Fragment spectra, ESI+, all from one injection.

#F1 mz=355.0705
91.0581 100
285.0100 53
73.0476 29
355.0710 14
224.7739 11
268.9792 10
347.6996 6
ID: Likely siloxane background ion. Elutes at 1041 s.

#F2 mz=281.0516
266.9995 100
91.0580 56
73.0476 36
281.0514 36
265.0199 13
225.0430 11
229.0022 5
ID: Likely siloxane background ion. Elutes at 1043 s.

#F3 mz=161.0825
133.0652 100
161.0823 83 C8H9N4+ precursor
93.0454 75 C5H5N2+ (loss of C3H4N2)
120.0560 75 C6H6N3+ (loss of C2H3N)
68.0503 36 C4H6N+ (loss of C4H3N3)
121.0639 28 C6H7N3+•
96.0449 24
79.0296 23 C4H3N2+ (loss of C4H6N2)
134.0716 21 C7H8N3+ (loss of HCN)
95.0609 18 C5H7N2+ (loss of C3H2N2)
119.0608 17 C7H7N2+ (loss of CH2N2)
54.0346 16 C3H4N+ (loss of C5H5N3)
69.0454 13 C3H5N2+ (loss of C5H4N2)
119.0854 9
67.0298 8 C3H3N2+ (loss of C5H6N2)
92.0501 8 C6H6N+ (loss of C2H3N3)
66.0347 7 C4H4N+ (loss of C4H5N3)
105.0707 6
91.0549 5
60.0399 5
ID: Composition C8H9N4+; not identified further. Elutes at 1045 s.

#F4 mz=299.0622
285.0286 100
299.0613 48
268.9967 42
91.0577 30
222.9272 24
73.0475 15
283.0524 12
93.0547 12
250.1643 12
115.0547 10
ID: By mass alone: 93.0547 C3H9O3+. Elutes at 1045 s.

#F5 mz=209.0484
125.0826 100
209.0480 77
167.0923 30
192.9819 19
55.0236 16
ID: Likely siloxane background ion. A better scan would help confirm this. Elutes at 1048 s.

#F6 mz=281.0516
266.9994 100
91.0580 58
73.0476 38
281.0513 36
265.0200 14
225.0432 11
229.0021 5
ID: Likely siloxane background ion. Elutes at 1049 s.

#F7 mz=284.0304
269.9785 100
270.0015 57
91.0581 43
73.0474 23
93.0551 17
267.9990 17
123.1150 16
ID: Likely inorganic or metal-containing ion. A better scan would help confirm this. Elutes at 1053 s.

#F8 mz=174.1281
174.1281 100 C12H16N+ precursor
88.0223 27
132.0812 26 C9H10N+ (loss of C3H6)
159.1048 13 C11H13N+•
118.0657 8 C8H8N+ (loss of C4H8)
145.0896 5 C10H11N+•
ID: Tentatively 2,2,4-Trimethyl-1,2-dihydroquinoline, CC1=CC(C)(C)Nc2ccccc21 (C12H15N, [M+H]+). Elutes at 1053 s.
Ranked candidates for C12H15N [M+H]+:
  2,2,4-Trimethyl-1,2-dihydroquinoline, CC1=CC(C)(C)Nc2ccccc21, p=51%
  not listed, p=49%

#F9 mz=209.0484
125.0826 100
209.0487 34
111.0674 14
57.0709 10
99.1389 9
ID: Likely siloxane background ion. A better scan would help confirm this. Elutes at 1054 s.

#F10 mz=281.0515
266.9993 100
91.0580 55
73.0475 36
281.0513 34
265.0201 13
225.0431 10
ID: Likely siloxane background ion. Elutes at 1054 s.

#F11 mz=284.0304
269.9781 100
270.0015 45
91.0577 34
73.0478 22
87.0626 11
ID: Likely inorganic or metal-containing ion. A better scan would help confirm this. Elutes at 1058 s.

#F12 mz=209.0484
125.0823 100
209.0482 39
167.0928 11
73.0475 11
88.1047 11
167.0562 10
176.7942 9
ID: Likely siloxane background ion. A better scan would help confirm this. Elutes at 1059 s.

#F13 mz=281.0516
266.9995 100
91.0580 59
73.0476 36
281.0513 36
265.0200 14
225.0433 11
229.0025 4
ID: Likely siloxane background ion. Elutes at 1059 s.

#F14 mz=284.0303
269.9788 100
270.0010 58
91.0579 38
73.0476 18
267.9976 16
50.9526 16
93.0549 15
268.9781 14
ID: Likely inorganic or metal-containing ion. A better scan would help confirm this. Elutes at 1063 s.

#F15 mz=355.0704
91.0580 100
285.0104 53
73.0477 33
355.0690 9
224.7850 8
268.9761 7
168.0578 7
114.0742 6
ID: Likely siloxane background ion. Elutes at 1064 s.

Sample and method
Organism or sample type: Synechococcus elongatus
Acquired on: Q Exactive HF
Run details: extract: 20% methanol; genotype: wild type; treatment: CutA protein flow injection
Study: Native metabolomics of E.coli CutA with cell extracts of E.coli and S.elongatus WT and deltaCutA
